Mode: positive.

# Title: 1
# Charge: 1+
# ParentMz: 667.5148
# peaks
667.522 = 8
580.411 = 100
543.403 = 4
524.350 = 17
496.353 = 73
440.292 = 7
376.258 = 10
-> Tentative formulas, best first: C40H67N4O4+, score 0.09. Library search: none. tR 1582 s.

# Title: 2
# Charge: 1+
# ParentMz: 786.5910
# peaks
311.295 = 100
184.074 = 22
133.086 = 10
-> Likely CCCCCCCCCCCCCCCCCC(=O)OCCOCCOCCOCCOCCOCCOCCOCCOCCOCCOCCO or a close isomer (C40H80O13, [M+NH4]+). tR 1733 s.
Fragment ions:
  133.086 C6H13O3+
  184.074 C9H12O4+•
  311.295 C20H39O2+
Chance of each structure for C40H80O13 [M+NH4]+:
  CCCCCCCCCCCCCCCCCC(=O)OCCOCCOCCOCCOCCOCCOCCOCCOCCOCCOCCO: 0.76
  something else: 0.24

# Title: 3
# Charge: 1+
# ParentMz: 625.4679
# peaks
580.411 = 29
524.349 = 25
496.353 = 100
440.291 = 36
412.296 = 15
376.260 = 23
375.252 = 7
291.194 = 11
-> Losses from the precursor: C2H7N to 580.411. Tentative formulas, best first: C37H61N4O4+, score 0.16. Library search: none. tR 1587 s.

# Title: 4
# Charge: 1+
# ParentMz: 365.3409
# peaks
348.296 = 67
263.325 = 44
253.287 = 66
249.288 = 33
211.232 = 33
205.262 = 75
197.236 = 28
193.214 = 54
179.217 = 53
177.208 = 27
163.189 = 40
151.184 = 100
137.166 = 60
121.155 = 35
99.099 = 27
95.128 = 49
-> The ion is C24H45O2+. A better scan would help confirm this. Much of the strong signal is not assigned to this ion. tR 1711 s.

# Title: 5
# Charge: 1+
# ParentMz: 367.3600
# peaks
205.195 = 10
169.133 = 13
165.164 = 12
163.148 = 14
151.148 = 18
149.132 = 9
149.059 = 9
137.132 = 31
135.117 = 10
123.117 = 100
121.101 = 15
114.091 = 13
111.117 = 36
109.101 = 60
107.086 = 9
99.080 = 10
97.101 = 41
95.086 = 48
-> Fragments with one fitting formula: 165.164 C12H21+, 163.148 C12H19+, 151.148 C11H19+, 149.132 C11H17+, 137.132 C10H17+, 135.117 C10H15+, 123.117 C9H15+, 121.101 C9H13+, 114.091 C6H12NO+, 111.117 C8H15+, 109.101 C8H13+, 107.086 C8H11+, 99.080 C6H11O+, 97.101 C7H13+, 95.086 C7H11+. Formula: undetermined. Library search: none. tR 1598 s.

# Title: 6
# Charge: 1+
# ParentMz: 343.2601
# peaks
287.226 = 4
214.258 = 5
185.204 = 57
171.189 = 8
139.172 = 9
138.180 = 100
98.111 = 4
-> Best ion formula, uncertain: C21H36NaO2+. Another ion of the same compound would help confirm this. Much of the strong signal is not assigned to this ion. tR 1292 s.

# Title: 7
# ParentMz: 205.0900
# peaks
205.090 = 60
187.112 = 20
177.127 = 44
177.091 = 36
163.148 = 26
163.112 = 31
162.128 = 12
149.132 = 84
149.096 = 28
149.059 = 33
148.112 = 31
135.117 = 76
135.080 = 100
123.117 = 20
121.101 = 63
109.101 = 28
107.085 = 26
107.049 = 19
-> Fragments with one fitting formula: 123.117 C9H15+, 109.101 C8H13+. Formula: undetermined. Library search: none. tR 1497 s.

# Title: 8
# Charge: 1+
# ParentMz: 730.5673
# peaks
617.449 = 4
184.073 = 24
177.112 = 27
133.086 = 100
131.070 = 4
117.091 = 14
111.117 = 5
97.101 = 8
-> Tentatively CCCCCCCCCCCCCCCOCCOCCOCCOCCOCCOCCOCCOCCOCCOCCOCCO or a related isomer (C37H76O12, [M+NH4]+). Class: Organooxygen compounds. tR 1488 s.
Fragment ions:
  97.101 C7H13+
  111.117 C8H15+
  117.091 C6H13O2+
  131.070 C6H11O3+
  133.086 C6H13O3+
  177.112 C8H17O4+
  184.073 C9H12O4+•
Chance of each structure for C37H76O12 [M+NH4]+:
  CCCCCCCCCCCCCCCOCCOCCOCCOCCOCCOCCOCCOCCOCCOCCOCCO: 0.55
  something else: 0.45

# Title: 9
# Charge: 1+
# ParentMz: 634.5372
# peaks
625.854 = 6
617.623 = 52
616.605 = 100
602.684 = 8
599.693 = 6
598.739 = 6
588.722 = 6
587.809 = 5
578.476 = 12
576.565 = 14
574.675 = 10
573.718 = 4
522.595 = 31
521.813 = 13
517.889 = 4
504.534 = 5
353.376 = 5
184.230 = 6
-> Likely inorganic or metal-containing ion. tR 1559 s.

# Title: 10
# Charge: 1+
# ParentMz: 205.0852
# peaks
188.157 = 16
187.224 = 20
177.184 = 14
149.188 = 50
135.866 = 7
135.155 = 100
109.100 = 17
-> The ion is C12H13O3+. A better scan would help confirm this. Much of the strong signal is not assigned to this ion. tR 1564 s.

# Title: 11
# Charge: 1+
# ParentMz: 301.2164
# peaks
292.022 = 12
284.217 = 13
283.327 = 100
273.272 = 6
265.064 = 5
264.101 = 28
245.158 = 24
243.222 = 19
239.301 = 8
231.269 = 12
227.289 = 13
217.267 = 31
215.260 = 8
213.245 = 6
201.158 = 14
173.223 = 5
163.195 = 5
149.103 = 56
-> The ion is C20H29O2+. A better scan would help confirm this. Much of the strong signal is not assigned to this ion. tR 1134 s.

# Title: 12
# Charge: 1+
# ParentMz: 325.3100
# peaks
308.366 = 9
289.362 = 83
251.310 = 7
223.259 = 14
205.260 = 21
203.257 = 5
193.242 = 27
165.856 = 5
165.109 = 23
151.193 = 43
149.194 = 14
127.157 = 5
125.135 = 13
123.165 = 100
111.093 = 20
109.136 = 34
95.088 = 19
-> The ion is C21H41O2+. A better scan would help confirm this. Much of the strong signal is not assigned to this ion. tR 1280 s.

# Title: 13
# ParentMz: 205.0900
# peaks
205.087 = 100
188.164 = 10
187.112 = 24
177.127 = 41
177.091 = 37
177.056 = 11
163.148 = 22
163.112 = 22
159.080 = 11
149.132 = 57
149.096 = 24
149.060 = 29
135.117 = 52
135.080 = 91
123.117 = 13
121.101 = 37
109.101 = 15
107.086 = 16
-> Fragments with one fitting formula: 123.117 C9H15+, 109.101 C8H13+. Formula: undetermined. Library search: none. tR 1215 s.

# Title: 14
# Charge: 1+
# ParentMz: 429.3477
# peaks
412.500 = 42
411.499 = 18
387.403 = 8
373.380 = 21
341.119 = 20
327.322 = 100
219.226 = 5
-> Best ion formula, uncertain: C27H45N2O2+. A better scan would help confirm this. Much of the strong signal is not assigned to this ion. tR 1530 s.

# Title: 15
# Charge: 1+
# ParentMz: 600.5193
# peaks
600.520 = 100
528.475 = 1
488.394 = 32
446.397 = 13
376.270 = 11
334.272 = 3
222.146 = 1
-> Tentative formulas, best first: C35H70NO6+, score 0.81. Under C35H70NO6+: peaks explained: 488.394 C27H54NO6+, 376.270 C19H38NO6+. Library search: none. tR 1622 s.

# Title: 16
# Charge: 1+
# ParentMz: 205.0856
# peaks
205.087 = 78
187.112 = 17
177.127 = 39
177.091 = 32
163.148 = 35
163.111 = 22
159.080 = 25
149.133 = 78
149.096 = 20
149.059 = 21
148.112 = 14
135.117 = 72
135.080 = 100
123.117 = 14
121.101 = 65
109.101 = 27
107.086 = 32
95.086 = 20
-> The ion is C12H13O3+. tR 1279 s.

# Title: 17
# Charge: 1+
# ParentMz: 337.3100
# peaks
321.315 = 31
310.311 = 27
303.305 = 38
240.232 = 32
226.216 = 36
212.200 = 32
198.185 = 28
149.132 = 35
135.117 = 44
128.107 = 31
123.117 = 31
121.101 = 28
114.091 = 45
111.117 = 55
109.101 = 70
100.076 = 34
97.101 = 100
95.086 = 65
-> Best ion formula, uncertain: C22H41O2+. tR 1603 s.
Fragment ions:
  95.086 C7H11+
  97.101 C7H13+
  109.101 C8H13+
  111.117 C8H15+
  121.101 C9H13+
  123.117 C9H15+
  135.117 C10H15+
  149.132 C11H17+ (C11H24O2 lost)

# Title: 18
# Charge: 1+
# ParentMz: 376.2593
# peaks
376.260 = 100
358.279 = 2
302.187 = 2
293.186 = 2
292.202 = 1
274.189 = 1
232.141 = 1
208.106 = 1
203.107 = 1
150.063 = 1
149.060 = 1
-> [M+H]+ of C21H33N3O3; best candidate, uncertain: CC(C)(C)C(=O)Nc1cc(NC(=O)C(C)(C)C)cc(NC(=O)C(C)(C)C)c1. tR 1642 s.
Fragment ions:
  149.060 C9H9O2+
  203.107 C13H15O2+ (C8H19N3O lost)
  292.202 C16H26N3O2+ (C5H8O lost)
  293.186 C16H25N2O3+ (C5H9N lost)
  302.187 C17H24N3O2+ (C4H10O lost)
  376.260 precursor
Chance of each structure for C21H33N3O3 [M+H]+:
  CC(C)(C)C(=O)Nc1cc(NC(=O)C(C)(C)C)cc(NC(=O)C(C)(C)C)c1: 0.66
  something else: 0.34

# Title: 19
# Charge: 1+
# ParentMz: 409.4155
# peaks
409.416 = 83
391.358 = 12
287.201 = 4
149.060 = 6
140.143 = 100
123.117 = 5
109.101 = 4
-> Fragments with one fitting formula: 140.143 C9H18N+. Tentative formulas, best first: C26H53N2O+, score 0.33. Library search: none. tR 1526 s.

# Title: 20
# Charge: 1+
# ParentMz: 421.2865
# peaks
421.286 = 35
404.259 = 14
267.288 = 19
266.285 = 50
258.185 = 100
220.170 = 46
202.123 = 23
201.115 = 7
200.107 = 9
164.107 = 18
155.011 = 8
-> Fragments with one fitting formula: 164.107 C10H14NO+. Tentative formulas, best first: C24H41N2O2S+, score 0.26. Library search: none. tR 1371 s.

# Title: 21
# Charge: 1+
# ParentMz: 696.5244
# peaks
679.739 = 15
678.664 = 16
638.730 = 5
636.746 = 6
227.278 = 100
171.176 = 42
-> Likely inorganic or metal-containing ion. tR 1675 s.

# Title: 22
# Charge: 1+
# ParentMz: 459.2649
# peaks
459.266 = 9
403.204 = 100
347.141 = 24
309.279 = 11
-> Best ion formula, uncertain: C27H40O4P+. tR 1676 s.
Fragment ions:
  347.141 C19H24O4P+ (C8H16 lost)
  403.204 C23H32O4P+ (C4H8 lost)
  459.266 precursor

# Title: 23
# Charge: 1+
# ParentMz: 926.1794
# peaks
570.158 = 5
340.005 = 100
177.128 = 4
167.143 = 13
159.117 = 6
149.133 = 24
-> Fragments with one fitting formula: 167.143 C11H19O+, 159.117 C12H15+, 149.133 C11H17+. Formula: undetermined. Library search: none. tR 1610 s.

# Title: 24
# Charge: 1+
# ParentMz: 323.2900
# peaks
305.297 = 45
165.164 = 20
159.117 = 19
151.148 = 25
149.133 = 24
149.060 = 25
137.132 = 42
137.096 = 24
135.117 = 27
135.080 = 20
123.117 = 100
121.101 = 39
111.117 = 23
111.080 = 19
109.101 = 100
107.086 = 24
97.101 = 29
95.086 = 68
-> Fragments with one fitting formula: 123.117 C9H15+, 121.101 C9H13+, 111.117 C8H15+, 111.080 C7H11O+, 109.101 C8H13+, 107.086 C8H11+, 97.101 C7H13+, 95.086 C7H11+. Formula: undetermined. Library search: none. tR 1248 s.

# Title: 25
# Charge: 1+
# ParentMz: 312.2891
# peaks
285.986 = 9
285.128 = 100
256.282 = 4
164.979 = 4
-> The ion is C19H38NO2+. Much of the strong signal is not assigned to this ion. tR 1255 s.

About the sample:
Species: Homo sapiens
Acquired on: LTQ Orbitrap Velos
Preparation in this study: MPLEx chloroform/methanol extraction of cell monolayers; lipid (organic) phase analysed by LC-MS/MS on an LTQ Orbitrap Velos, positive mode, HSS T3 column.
Run details: method: lipidomics LC-MS/MS positive mode, HSS T3 column, LTQ Orbitrap Velos; time: 12 h; treatment: icMERS-CoV infection; material: primary human airway epithelial cells
Dataset: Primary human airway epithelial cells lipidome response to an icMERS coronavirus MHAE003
